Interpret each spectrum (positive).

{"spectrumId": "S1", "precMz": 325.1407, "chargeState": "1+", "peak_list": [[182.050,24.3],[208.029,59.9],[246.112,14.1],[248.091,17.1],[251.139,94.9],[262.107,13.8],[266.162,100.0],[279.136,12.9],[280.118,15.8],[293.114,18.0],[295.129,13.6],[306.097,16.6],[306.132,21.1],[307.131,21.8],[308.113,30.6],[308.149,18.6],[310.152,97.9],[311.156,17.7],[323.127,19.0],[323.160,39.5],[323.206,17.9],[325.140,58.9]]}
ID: Tentative composition C15H21N2O6+. A better scan would help confirm this. RT 227 s.

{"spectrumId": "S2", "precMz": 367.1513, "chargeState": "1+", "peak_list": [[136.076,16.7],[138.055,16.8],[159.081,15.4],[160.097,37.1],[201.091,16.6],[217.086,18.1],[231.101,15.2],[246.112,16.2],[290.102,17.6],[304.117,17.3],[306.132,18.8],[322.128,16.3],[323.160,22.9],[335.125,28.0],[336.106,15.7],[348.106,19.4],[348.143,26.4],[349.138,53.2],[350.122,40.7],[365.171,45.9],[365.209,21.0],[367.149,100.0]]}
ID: Neutral losses: CH4O to 335.125, CO2 to 323.160, CH3NO to 322.128. RT 229 s.

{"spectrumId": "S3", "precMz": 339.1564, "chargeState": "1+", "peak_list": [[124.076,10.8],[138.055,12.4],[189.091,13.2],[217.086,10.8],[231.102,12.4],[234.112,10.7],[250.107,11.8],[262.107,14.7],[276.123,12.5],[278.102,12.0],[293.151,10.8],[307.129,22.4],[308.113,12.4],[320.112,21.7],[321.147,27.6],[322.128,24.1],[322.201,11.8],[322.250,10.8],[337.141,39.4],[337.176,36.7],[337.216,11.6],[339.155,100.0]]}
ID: Likely formula C16H19NO6 ([M+NH4]+, ion C16H23N2O6+). (p = 0.84). RT 228 s.
Assigned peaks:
339.155 C16H23N2O6+ precursor
322.128 C16H20NO6+
321.147 C16H21N2O5+
308.113 C15H18NO6+
307.129 C15H19N2O5+
293.151 C15H21N2O4+
278.102 C14H16NO5+
276.123 C15H18NO4+
262.107 C14H16NO4+
250.107 C13H16NO4+
234.112 C13H16NO3+
231.102 C14H15O3+
217.086 C13H13O3+
189.091 C12H13O2+
138.055 C7H8NO2+
124.076 C7H10NO+

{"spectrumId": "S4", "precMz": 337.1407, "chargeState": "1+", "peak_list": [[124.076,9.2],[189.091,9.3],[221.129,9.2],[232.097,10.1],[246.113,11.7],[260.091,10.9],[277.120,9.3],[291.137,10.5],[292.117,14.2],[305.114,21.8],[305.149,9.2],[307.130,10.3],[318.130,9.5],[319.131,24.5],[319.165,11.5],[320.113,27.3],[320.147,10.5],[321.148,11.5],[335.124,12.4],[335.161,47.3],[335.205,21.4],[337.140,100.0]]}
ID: Tentative composition C16H21N2O6+. (p = 0.75). RT 222 s.
Assigned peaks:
337.140 C16H21N2O6+ precursor
320.113 C16H18NO6+
319.131 C16H19N2O5+
307.130 C15H19N2O5+
305.114 C15H17N2O5+
292.117 C15H18NO5+
277.120 C14H17N2O4+
260.091 C14H14NO4+
246.113 C14H16NO3+
232.097 C13H14NO3+
221.129 C12H17N2O2+
189.091 C12H13O2+
124.076 C7H10NO+

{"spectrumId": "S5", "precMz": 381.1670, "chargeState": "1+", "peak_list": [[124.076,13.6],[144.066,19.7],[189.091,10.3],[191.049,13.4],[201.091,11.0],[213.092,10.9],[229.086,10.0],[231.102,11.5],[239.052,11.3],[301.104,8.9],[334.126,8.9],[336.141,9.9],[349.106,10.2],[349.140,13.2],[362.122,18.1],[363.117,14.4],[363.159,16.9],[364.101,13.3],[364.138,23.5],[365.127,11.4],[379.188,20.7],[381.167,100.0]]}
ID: Tentative composition C18H25N2O7+. (p = 0.57). RT 218 s.
Assigned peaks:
381.167 C18H25N2O7+ precursor
364.138 C18H22NO7+
349.140 C17H21N2O6+
301.104 C12H17N2O7+
231.102 C14H15O3+
229.086 C14H13O3+
213.092 C14H13O2+
201.091 C13H13O2+
189.091 C12H13O2+
144.066 C6H10NO3+
124.076 C7H10NO+

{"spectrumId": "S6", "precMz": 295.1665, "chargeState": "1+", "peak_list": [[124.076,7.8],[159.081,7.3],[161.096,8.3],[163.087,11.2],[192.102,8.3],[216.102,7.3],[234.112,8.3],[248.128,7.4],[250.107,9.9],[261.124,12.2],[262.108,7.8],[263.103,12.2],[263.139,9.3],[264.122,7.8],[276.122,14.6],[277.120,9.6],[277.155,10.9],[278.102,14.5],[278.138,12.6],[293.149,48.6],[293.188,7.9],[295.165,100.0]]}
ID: Composition C15H23N2O4+; not identified further. A better scan would help confirm this. (p = 0.98). RT 225 s.
Assigned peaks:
295.165 C15H23N2O4+ precursor
278.138 C15H20NO4+
277.155 C15H21N2O3+
263.139 C14H19N2O3+
261.124 C14H17N2O3+
250.107 C13H16NO4+
248.128 C14H18NO3+
234.112 C13H16NO3+
216.102 C13H14NO2+
192.102 C11H14NO2+
163.087 C9H11N2O+
161.096 C11H13O+
159.081 C11H11O+
124.076 C7H10NO+

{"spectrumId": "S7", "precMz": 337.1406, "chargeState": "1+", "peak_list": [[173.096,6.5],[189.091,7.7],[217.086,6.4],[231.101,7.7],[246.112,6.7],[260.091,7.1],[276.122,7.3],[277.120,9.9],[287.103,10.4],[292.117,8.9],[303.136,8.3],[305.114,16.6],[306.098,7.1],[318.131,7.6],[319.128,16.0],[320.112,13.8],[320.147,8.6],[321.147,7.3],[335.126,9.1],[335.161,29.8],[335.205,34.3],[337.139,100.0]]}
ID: Tentative composition C16H21N2O6+. (p = 0.75). RT 227 s.
Assigned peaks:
337.139 C16H21N2O6+ precursor
320.112 C16H18NO6+
319.128 C16H19N2O5+
306.098 C15H16NO6+
305.114 C15H17N2O5+
292.117 C15H18NO5+
287.103 C15H15N2O4+
277.120 C14H17N2O4+
260.091 C14H14NO4+
246.112 C14H16NO3+
231.101 C14H15O3+
217.086 C13H13O3+
189.091 C12H13O2+
173.096 C12H13O+

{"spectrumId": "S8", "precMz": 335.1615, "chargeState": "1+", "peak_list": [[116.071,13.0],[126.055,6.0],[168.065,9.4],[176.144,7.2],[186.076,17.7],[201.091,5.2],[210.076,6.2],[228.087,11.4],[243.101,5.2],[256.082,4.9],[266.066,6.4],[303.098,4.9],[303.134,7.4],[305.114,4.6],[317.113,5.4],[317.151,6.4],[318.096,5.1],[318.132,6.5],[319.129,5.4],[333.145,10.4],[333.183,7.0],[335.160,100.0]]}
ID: Tentative composition C17H23N2O5+. (p = 0.51). RT 230 s.
Assigned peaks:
335.160 C17H23N2O5+ precursor
319.129 C16H19N2O5+
317.151 C17H21N2O4+
305.114 C15H17N2O5+
303.134 C16H19N2O4+
243.101 C15H15O3+
228.087 C10H14NO5+
210.076 C10H12NO4+
201.091 C13H13O2+
186.076 C8H12NO4+
176.144 C12H18N+
168.065 C8H10NO3+
126.055 C6H8NO2+
116.071 C5H10NO2+

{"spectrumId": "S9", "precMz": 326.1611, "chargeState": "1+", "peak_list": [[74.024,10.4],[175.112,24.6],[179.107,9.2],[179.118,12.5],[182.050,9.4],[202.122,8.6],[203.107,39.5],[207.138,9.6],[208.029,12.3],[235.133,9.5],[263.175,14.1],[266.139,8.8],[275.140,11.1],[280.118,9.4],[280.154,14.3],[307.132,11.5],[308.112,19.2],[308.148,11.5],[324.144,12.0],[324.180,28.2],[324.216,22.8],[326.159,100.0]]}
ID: Likely formula C16H23NO6 ([M+H]+, ion C16H24NO6+). (p = 0.71). RT 221 s.
Assigned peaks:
326.159 C16H24NO6+ precursor
308.148 C16H22NO5+
280.154 C15H22NO4+
280.118 C14H18NO5+
266.139 C14H20NO4+
235.133 C14H19O3+
207.138 C13H19O2+
203.107 C13H15O2+
202.122 C13H16NO+
179.107 C11H15O2+
175.112 C12H15O+
74.024 C2H4NO2+

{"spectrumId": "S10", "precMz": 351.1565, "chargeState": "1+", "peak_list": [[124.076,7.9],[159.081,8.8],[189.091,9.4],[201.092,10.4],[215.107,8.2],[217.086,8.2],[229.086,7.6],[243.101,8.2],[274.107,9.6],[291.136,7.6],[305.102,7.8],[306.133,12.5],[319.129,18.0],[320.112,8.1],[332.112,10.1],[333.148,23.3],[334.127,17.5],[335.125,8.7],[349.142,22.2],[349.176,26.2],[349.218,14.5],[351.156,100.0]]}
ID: Tentative composition C17H23N2O6+. (p = 0.75). RT 226 s.
Assigned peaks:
351.156 C17H23N2O6+ precursor
335.125 C16H19N2O6+
320.112 C16H18NO6+
319.129 C16H19N2O5+
306.133 C16H20NO5+
305.102 C16H17O6+
291.136 C15H19N2O4+
274.107 C15H16NO4+
243.101 C15H15O3+
229.086 C14H13O3+
217.086 C13H13O3+
215.107 C14H15O2+
201.092 C13H13O2+
189.091 C12H13O2+
159.081 C11H11O+
124.076 C7H10NO+

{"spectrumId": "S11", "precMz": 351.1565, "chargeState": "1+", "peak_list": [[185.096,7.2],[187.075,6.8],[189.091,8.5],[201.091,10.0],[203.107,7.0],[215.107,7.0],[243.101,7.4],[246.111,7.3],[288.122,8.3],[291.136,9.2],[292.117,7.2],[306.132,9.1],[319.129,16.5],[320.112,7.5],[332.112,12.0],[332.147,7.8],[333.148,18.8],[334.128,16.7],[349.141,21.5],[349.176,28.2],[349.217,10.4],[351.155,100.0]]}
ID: Tentative composition C17H23N2O6+. (p = 0.75). RT 232 s.
Assigned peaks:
351.155 C17H23N2O6+ precursor
334.128 C17H20NO6+
320.112 C16H18NO6+
319.129 C16H19N2O5+
292.117 C15H18NO5+
291.136 C15H19N2O4+
288.122 C16H18NO4+
243.101 C15H15O3+
215.107 C14H15O2+
203.107 C13H15O2+
201.091 C13H13O2+
189.091 C12H13O2+
187.075 C12H11O2+
185.096 C13H13O+

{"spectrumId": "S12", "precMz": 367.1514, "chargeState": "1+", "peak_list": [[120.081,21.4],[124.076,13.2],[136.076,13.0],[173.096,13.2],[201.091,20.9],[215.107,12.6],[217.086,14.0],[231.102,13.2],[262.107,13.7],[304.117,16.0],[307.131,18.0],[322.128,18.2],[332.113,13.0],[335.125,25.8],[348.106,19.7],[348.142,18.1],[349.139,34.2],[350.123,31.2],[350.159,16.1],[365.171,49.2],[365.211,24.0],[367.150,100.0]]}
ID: Neutral losses: H2O to 349.139, CH4O to 335.125, CH3NO to 322.128, C2H4O2 to 307.131. Small ions: 120.081 C8H10N+. RT 223 s.

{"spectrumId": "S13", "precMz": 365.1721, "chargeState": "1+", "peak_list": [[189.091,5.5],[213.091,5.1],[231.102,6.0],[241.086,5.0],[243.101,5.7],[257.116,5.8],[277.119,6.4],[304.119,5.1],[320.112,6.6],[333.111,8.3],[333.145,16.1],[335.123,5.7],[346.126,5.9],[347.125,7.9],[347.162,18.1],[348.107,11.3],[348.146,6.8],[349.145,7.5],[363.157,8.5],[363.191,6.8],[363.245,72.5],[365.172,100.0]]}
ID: Tentative composition C18H25N2O6+. A better scan would help confirm this. RT 231 s.

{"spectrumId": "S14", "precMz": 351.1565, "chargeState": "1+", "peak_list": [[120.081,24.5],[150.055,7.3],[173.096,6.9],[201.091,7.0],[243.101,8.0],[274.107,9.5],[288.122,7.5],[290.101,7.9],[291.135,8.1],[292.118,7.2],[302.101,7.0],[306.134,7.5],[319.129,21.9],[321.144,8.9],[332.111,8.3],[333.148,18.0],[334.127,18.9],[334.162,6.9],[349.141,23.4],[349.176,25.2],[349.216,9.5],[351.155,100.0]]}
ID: Tentative composition C17H23N2O6+. (p = 0.75). RT 220 s.
Assigned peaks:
351.155 C17H23N2O6+ precursor
321.144 C16H21N2O5+
319.129 C16H19N2O5+
306.134 C16H20NO5+
292.118 C15H18NO5+
291.135 C15H19N2O4+
288.122 C16H18NO4+
274.107 C15H16NO4+
243.101 C15H15O3+
201.091 C13H13O2+
173.096 C12H13O+
150.055 C8H8NO2+
120.081 C8H10N+

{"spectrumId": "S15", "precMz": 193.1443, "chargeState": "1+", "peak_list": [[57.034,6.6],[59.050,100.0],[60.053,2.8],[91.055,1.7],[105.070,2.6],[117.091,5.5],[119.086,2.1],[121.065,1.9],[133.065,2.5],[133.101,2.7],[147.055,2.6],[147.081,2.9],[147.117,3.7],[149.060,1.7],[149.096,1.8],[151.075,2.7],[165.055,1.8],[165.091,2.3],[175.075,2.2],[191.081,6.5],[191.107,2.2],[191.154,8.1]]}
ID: Likely formula C9H20O4 ([M+H]+, ion C9H21O4+). Class: Organooxygen compounds. A better scan would help confirm this. (p = 0.92). RT 229 s.
Assigned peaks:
117.091 C6H13O2+
59.050 C3H7O+
57.034 C3H5O+

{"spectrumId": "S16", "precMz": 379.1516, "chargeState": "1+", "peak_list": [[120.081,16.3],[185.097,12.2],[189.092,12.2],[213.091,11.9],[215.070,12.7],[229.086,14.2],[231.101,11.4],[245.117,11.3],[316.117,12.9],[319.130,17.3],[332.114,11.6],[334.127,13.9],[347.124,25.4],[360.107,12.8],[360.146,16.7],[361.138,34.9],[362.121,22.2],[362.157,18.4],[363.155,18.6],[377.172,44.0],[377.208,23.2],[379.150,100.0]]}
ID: Neutral losses: CH4O to 347.124, C2H4O2 to 319.130. Small ions: 120.081 C8H10N+. RT 225 s.

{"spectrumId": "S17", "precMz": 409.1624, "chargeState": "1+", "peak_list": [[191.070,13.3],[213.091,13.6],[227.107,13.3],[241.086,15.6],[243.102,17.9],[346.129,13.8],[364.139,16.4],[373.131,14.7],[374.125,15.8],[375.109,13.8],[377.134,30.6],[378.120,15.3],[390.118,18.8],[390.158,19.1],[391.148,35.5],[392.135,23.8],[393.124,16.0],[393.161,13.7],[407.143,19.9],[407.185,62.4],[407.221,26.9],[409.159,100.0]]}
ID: Neutral losses: NH3 to 392.135, CH5N to 378.120, H2O + NH3 to 374.125, CH3NO to 364.139. RT 231 s.

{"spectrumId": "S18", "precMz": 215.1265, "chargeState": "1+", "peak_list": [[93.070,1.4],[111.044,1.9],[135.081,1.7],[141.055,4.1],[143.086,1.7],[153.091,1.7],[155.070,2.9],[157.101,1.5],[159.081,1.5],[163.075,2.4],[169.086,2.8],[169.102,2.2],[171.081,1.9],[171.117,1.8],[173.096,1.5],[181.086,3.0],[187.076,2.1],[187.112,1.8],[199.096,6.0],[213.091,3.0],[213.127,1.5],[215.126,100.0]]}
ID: Tentative composition C9H20NaO4+. This ion alone may not settle the call. RT 223 s.

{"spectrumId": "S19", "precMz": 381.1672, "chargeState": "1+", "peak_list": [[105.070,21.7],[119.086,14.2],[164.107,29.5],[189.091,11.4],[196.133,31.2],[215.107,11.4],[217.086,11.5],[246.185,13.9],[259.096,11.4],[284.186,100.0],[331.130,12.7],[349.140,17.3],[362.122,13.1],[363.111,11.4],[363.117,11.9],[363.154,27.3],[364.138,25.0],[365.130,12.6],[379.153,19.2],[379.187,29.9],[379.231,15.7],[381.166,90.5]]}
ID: Likely formula C18H24N2O7 ([M+H]+, ion C18H25N2O7+). A better scan would help confirm this. (p = 0.73). RT 231 s.
Assigned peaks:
381.166 C18H25N2O7+ precursor
364.138 C18H22NO7+
363.154 C18H23N2O6+
349.140 C17H21N2O6+
331.130 C17H19N2O5+
259.096 C15H15O4+
246.185 C16H24NO+
217.086 C13H13O3+
215.107 C14H15O2+
196.133 C11H18NO2+
189.091 C12H13O2+
164.107 C10H14NO+
119.086 C9H11+
105.070 C8H9+

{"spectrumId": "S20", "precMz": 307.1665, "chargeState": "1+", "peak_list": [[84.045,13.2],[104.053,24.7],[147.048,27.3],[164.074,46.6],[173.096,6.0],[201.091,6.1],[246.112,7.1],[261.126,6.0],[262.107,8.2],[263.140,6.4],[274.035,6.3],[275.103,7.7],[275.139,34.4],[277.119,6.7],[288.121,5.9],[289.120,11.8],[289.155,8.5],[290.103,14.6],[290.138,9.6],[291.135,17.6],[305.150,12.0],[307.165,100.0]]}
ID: Tentative composition C16H23N2O4+. A better scan would help confirm this. (p = 0.79). RT 220 s.
Assigned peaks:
307.165 C16H23N2O4+ precursor
291.135 C15H19N2O4+
290.138 C16H20NO4+
289.155 C16H21N2O3+
277.119 C14H17N2O4+
275.139 C15H19N2O3+
263.140 C14H19N2O3+
262.107 C14H16NO4+
246.112 C14H16NO3+
201.091 C13H13O2+
173.096 C12H13O+
84.045 C4H6NO+

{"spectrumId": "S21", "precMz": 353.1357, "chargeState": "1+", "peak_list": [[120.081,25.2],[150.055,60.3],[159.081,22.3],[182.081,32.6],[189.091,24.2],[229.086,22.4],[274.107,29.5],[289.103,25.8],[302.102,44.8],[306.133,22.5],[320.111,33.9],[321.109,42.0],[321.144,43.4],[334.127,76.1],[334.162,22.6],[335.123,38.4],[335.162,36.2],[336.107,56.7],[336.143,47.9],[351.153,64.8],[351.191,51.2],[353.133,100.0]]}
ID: Neutral losses: CH4O to 321.109, C8H13NO5 to 150.055. Small ions: 120.081 C8H10N+. RT 220 s.

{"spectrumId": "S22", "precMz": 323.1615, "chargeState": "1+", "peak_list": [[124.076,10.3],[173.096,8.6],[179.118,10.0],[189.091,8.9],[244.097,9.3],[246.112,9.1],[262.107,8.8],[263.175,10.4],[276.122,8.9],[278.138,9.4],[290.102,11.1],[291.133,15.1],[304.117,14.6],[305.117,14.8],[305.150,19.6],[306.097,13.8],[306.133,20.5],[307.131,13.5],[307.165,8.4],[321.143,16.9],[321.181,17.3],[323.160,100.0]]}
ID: Likely formula C16H19NO5 ([M+NH4]+, ion C16H23N2O5+). (p = 0.83). RT 221 s.
Assigned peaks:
323.160 C16H23N2O5+ precursor
307.131 C15H19N2O5+
306.133 C16H20NO5+
305.150 C16H21N2O4+
291.133 C15H19N2O4+
276.122 C15H18NO4+
262.107 C14H16NO4+
246.112 C14H16NO3+
244.097 C14H14NO3+
189.091 C12H13O2+
179.118 C10H15N2O+
173.096 C12H13O+
124.076 C7H10NO+

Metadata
Listed for the study as a whole: Synechococcus, environmental samples
MS platform: Q Exactive HF-X
Preparation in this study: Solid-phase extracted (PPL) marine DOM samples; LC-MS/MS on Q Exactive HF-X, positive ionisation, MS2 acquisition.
Method: positive mode, MS2, Q Exactive HF-X
Dataset: DOM Interlab-LCMS 2021 - lab 18
Accession: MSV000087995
